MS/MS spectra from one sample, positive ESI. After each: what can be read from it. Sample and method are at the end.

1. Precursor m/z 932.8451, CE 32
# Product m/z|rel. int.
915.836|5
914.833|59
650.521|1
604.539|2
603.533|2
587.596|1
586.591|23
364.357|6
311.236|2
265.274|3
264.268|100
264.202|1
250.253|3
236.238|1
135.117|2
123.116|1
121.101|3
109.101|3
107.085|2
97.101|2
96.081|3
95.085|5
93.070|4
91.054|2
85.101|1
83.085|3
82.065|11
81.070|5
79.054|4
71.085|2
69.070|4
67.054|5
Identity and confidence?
Precursor loses H2O to 914.833. Fragments with one fitting formula: 82.065 C5H8N+, 67.054 C5H7+. Elutes at 597 s.

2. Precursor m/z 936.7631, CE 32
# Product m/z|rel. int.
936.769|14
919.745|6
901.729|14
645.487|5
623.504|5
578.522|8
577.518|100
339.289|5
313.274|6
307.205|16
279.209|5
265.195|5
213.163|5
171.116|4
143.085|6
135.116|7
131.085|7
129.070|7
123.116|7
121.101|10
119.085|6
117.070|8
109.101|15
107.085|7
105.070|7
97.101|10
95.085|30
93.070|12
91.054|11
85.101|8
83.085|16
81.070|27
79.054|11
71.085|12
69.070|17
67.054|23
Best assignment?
Tentative composition C57H103NNaO7+. This ion alone may not settle the call. Confidence 0.86. Elutes at 587 s.
Annotated peaks: m/z 936.769 C57H103NNaO7+ precursor | m/z 313.274 C19H37O3+ | m/z 307.205 C22H27O+ | m/z 265.195 C20H25+ | m/z 213.163 C16H21+ | m/z 171.116 C13H15+ | m/z 143.085 C11H11+ | m/z 135.116 C10H15+ | m/z 131.085 C10H11+ | m/z 129.070 C10H9+ | m/z 119.085 C9H11+ | m/z 117.070 C9H9+ | m/z 109.101 C8H13+ | m/z 107.085 C8H11+ | m/z 105.070 C8H9+ | m/z 97.101 C7H13+ | m/z 95.085 C7H11+ | m/z 93.070 C7H9+ | m/z 91.054 C7H7+ | m/z 85.101 C6H13+ | m/z 83.085 C6H11+ | m/z 81.070 C6H9+ | m/z 79.054 C6H7+ | m/z 71.085 C5H11+ | m/z 69.070 C5H9+ | m/z 67.054 C5H7+

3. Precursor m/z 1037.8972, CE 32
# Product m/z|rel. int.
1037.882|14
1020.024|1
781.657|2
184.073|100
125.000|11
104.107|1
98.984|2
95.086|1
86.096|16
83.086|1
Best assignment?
Tentatively CCCCCCCCC=CCCCCCCCCCCCC(=O)NC(COP(=O)([O-])OCC[N+](C)(C)C)C(C=CCCCCCCCCCCCC)OC(=O)CCCCCCCCCCCCCCCCC or a related isomer (C62H121N2O7P, [M+H]+). Confidence 0.51. Elutes at 596 s.
Annotated peaks: m/z 184.073 C5H15NO4P+ | m/z 125.000 C2H6O4P+ | m/z 86.096 C5H12N+

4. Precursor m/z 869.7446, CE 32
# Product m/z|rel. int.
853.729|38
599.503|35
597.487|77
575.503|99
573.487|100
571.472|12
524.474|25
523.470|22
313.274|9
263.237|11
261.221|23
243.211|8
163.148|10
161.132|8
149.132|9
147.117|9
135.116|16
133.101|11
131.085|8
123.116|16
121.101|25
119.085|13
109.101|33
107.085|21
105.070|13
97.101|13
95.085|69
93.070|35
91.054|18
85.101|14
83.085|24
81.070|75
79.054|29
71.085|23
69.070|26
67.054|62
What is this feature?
Tentative composition C55H98NO6+. Elutes at 592 s.

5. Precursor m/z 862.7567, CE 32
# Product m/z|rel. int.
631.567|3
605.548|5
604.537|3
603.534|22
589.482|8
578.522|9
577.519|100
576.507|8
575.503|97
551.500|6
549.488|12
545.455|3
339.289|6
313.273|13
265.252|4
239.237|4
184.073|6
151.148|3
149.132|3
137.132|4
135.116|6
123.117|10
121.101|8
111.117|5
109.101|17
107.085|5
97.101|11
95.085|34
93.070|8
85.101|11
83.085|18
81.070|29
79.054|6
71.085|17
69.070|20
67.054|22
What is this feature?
Likely formula C53H96O7 ([M+NH4]+, ion C53H100NO7+). Confidence 0.92. Elutes at 591 s.
Annotated peaks: m/z 605.548 C39H73O4+ | m/z 603.534 C39H71O4+ | m/z 589.482 C37H65O5+ | m/z 577.519 C37H69O4+ | m/z 575.503 C37H67O4+ | m/z 551.500 C35H67O4+ | m/z 549.488 C35H65O4+ | m/z 339.289 C21H39O3+ | m/z 313.273 C19H37O3+ | m/z 239.237 C16H31O+ | m/z 135.116 C10H15+ | m/z 111.117 C8H15+ | m/z 109.101 C8H13+ | m/z 107.085 C8H11+ | m/z 97.101 C7H13+ | m/z 95.085 C7H11+ | m/z 93.070 C7H9+ | m/z 85.101 C6H13+ | m/z 83.085 C6H11+ | m/z 81.070 C6H9+ | m/z 79.054 C6H7+ | m/z 71.085 C5H11+ | m/z 69.070 C5H9+ | m/z 67.054 C5H7+

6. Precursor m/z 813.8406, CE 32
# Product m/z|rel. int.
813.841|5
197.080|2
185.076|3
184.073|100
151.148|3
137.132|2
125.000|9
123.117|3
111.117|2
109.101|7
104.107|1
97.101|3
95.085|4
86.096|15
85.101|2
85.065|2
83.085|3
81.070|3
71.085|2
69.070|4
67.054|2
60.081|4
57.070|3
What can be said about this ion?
Fragments with one fitting formula: 109.101 C8H13+, 86.096 C5H12N+. Elutes at 587 s.

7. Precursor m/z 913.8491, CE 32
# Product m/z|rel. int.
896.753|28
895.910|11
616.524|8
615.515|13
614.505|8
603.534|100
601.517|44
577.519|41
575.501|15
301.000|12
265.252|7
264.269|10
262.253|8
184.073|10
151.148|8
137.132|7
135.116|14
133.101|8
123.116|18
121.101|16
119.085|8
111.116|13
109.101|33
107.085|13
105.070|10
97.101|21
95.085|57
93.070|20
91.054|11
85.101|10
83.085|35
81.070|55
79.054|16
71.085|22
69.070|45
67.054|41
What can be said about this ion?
Fragments with one fitting formula: 151.148 C11H19+, 137.132 C10H17+, 135.116 C10H15+, 133.101 C10H13+, 119.085 C9H11+, 111.116 C8H15+, 109.101 C8H13+, 107.085 C8H11+, 105.070 C8H9+, 97.101 C7H13+, 95.085 C7H11+, 93.070 C7H9+, 91.054 C7H7+, 85.101 C6H13+, 83.085 C6H11+, 81.070 C6H9+, 79.054 C6H7+, 71.085 C5H11+, 69.070 C5H9+, 67.054 C5H7+. Elutes at 593 s.

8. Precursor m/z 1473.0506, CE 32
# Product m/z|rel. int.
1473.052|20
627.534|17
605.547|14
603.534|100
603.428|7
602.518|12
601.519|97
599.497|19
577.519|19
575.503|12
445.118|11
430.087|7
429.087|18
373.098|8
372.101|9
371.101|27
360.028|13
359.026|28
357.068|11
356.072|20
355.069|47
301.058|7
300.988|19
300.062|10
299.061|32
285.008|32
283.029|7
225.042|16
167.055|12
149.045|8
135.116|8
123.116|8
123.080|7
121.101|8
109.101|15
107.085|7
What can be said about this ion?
Composition C81H152NO17P2+; not identified further. A better scan would help confirm this. Elutes at 593 s.

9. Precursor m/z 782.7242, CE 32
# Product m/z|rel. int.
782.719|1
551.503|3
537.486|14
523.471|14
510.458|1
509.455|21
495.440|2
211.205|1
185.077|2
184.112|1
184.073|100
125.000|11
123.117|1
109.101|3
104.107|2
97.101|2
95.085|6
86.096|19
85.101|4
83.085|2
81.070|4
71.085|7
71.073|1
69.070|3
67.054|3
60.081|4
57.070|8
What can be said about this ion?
Fragments with one fitting formula: 95.085 C7H11+, 86.096 C5H12N+, 71.085 C5H11+, 57.070 C4H9+. Elutes at 602 s.

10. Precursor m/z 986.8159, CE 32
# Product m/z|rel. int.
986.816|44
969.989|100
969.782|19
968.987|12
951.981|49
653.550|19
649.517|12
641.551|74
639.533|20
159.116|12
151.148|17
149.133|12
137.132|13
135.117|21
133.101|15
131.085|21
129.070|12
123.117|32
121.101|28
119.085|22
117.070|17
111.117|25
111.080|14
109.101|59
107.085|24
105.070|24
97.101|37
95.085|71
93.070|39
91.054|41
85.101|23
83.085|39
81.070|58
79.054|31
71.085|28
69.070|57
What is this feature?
Fragments with one fitting formula: 159.116 C12H15+, 151.148 C11H19+, 149.133 C11H17+, 137.132 C10H17+, 135.117 C10H15+, 133.101 C10H13+, 131.085 C10H11+, 129.070 C10H9+, 119.085 C9H11+, 117.070 C9H9+, 111.117 C8H15+, 109.101 C8H13+, 107.085 C8H11+, 105.070 C8H9+, 97.101 C7H13+, 95.085 C7H11+, 93.070 C7H9+, 91.054 C7H7+, 85.101 C6H13+, 83.085 C6H11+, 81.070 C6H9+, 79.054 C6H7+, 71.085 C5H11+, 69.070 C5H9+. Often a marker: 91.054 (benzyl or tropylium); isomers are possible. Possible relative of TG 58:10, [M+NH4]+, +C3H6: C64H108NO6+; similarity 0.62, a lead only. Elutes at 594 s.

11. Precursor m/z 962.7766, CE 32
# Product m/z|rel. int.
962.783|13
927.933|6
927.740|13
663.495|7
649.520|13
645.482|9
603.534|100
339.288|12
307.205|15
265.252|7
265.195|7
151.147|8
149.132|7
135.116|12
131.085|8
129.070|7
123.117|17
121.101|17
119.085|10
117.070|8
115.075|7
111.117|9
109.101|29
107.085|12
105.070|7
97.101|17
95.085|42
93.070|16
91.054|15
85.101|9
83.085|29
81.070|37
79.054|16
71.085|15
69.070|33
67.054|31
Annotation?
Precursor loses H2O + NH3 to 927.740. Fragments with one fitting formula: 151.147 C11H19+, 149.132 C11H17+, 135.116 C10H15+, 131.085 C10H11+, 129.070 C10H9+, 119.085 C9H11+, 117.070 C9H9+, 111.117 C8H15+, 109.101 C8H13+, 107.085 C8H11+, 105.070 C8H9+, 97.101 C7H13+, 95.085 C7H11+, 93.070 C7H9+, 91.054 C7H7+, 85.101 C6H13+, 83.085 C6H11+, 81.070 C6H9+, 79.054 C6H7+, 71.085 C5H11+, 69.070 C5H9+, 67.054 C5H7+. Often a marker: 91.054 (benzyl or tropylium); isomers are possible. Elutes at 586 s.

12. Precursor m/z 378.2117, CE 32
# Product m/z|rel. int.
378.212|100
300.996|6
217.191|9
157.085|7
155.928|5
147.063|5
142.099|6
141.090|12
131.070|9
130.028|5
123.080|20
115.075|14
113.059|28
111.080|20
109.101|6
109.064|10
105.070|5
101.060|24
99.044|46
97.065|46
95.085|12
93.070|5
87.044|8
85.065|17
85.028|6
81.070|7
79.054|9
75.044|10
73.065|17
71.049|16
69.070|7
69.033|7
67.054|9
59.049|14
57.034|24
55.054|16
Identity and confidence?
Tentative composition C17H32NO8+. This spectrum alone may not be enough to confirm it. Confidence 0.55. Elutes at 588 s.
Annotated peaks: m/z 378.212 C17H32NO8+ precursor | m/z 157.085 C8H13O3+ | m/z 141.090 C8H13O2+ | m/z 131.070 C6H11O3+ | m/z 115.075 C6H11O2+ | m/z 113.059 C6H9O2+ | m/z 111.080 C7H11O+ | m/z 109.101 C8H13+ | m/z 109.064 C7H9O+ | m/z 105.070 C8H9+ | m/z 101.060 C5H9O2+ | m/z 99.044 C5H7O2+ | m/z 97.065 C6H9O+ | m/z 95.085 C7H11+ | m/z 93.070 C7H9+ | m/z 87.044 C4H7O2+ | m/z 85.065 C5H9O+ | m/z 85.028 C4H5O2+ | m/z 81.070 C6H9+ | m/z 79.054 C6H7+ | m/z 75.044 C3H7O2+ | m/z 73.065 C4H9O+ | m/z 71.049 C4H7O+ | m/z 69.070 C5H9+ | m/z 69.033 C4H5O+ | m/z 67.054 C5H7+ | m/z 59.049 C3H7O+ | m/z 57.034 C3H5O+ | m/z 55.054 C4H7+

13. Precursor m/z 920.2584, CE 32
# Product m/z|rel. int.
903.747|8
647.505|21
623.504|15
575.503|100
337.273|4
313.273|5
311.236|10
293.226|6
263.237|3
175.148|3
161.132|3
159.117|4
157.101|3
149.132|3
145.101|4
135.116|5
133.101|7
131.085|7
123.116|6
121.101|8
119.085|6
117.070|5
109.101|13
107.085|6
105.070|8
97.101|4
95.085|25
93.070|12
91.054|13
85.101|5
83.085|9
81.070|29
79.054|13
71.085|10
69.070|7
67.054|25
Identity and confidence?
Fragments with one fitting formula: 133.101 C10H13+, 131.085 C10H11+, 119.085 C9H11+, 109.101 C8H13+, 107.085 C8H11+, 105.070 C8H9+, 95.085 C7H11+, 93.070 C7H9+, 91.054 C7H7+, 85.101 C6H13+, 83.085 C6H11+, 81.070 C6H9+, 79.054 C6H7+, 71.085 C5H11+, 69.070 C5H9+, 67.054 C5H7+. The spectrum may be mixed. Elutes at 592 s.

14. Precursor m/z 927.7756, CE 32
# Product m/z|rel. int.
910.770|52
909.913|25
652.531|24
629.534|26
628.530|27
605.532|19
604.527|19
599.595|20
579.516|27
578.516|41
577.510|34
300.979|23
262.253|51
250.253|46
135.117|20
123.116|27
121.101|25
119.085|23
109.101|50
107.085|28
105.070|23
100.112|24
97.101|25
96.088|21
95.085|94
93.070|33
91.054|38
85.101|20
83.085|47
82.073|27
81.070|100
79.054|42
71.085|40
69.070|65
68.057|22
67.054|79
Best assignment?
Tentative composition C57H103N2O7+. This ion alone may not settle the call. Confidence 0.66. Elutes at 593 s.
Annotated peaks: m/z 910.770 C57H102N2O6+• | m/z 652.531 C42H70NO4+ | m/z 629.534 C37H73O7+ | m/z 628.530 C40H70NO4+ | m/z 604.527 C38H70NO4+ | m/z 599.595 C38H79O4+ | m/z 579.516 C40H67O2+ | m/z 578.516 C36H68NO4+ | m/z 577.510 C39H65N2O+ | m/z 262.253 C18H32N+ | m/z 250.253 C17H32N+ | m/z 135.117 C10H15+ | m/z 119.085 C9H11+ | m/z 109.101 C8H13+ | m/z 107.085 C8H11+ | m/z 105.070 C8H9+ | m/z 100.112 C6H14N+ | m/z 97.101 C7H13+ | m/z 95.085 C7H11+ | m/z 93.070 C7H9+ | m/z 91.054 C7H7+ | m/z 85.101 C6H13+ | m/z 83.085 C6H11+ | m/z 81.070 C6H9+ | m/z 79.054 C6H7+ | m/z 71.085 C5H11+ | m/z 69.070 C5H9+ | m/z 67.054 C5H7+

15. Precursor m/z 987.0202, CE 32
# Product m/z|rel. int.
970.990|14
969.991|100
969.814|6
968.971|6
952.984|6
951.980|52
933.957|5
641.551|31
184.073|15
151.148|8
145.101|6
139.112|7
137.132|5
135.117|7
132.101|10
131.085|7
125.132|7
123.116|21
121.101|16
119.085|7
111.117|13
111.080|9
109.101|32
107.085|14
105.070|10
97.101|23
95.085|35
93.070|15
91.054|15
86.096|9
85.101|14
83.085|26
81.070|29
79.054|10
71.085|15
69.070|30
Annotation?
Precursor loses NH3 to 969.991, H2O + NH3 to 951.980. Fragments with one fitting formula: 151.148 C11H19+, 145.101 C11H13+, 139.112 C9H15O+, 137.132 C10H17+, 135.117 C10H15+, 131.085 C10H11+, 125.132 C9H17+, 119.085 C9H11+, 111.117 C8H15+, 109.101 C8H13+, 107.085 C8H11+, 105.070 C8H9+, 97.101 C7H13+, 95.085 C7H11+, 93.070 C7H9+, 91.054 C7H7+, 86.096 C5H12N+, 85.101 C6H13+, 83.085 C6H11+, 81.070 C6H9+, 79.054 C6H7+, 71.085 C5H11+, 69.070 C5H9+. Elutes at 596 s.

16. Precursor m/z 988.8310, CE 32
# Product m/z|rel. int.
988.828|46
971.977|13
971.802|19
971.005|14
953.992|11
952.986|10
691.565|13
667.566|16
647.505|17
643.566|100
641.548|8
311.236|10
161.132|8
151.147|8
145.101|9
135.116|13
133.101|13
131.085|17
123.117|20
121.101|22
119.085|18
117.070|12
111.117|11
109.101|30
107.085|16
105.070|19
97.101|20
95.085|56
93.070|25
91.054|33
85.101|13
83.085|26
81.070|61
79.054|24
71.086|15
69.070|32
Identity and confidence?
Tentative composition C64H110NO6+. Elutes at 601 s.
Annotated peaks: m/z 988.828 C64H110NO6+ precursor | m/z 971.802 C64H107O6+ (loss of NH3) | m/z 691.565 C46H75O4+ | m/z 667.566 C44H75O4+ | m/z 647.505 C43H67O4+ | m/z 643.566 C42H75O4+ | m/z 641.548 C42H73O4+ | m/z 311.236 C22H31O+ | m/z 161.132 C12H17+ | m/z 151.147 C11H19+ | m/z 145.101 C11H13+ | m/z 135.116 C10H15+ | m/z 133.101 C10H13+ | m/z 131.085 C10H11+ | m/z 119.085 C9H11+ | m/z 117.070 C9H9+ | m/z 111.117 C8H15+ | m/z 109.101 C8H13+ | m/z 107.085 C8H11+ | m/z 105.070 C8H9+ | m/z 97.101 C7H13+ | m/z 95.085 C7H11+ | m/z 93.070 C7H9+ | m/z 91.054 C7H7+ | m/z 85.101 C6H13+ | m/z 83.085 C6H11+ | m/z 81.070 C6H9+ | m/z 79.054 C6H7+ | m/z 71.086 C5H11+ | m/z 69.070 C5H9+

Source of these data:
Organism or sample type: Mus musculus
Mass spectrometer: Thermo Q Exactive HF hybrid Orbitrap
Run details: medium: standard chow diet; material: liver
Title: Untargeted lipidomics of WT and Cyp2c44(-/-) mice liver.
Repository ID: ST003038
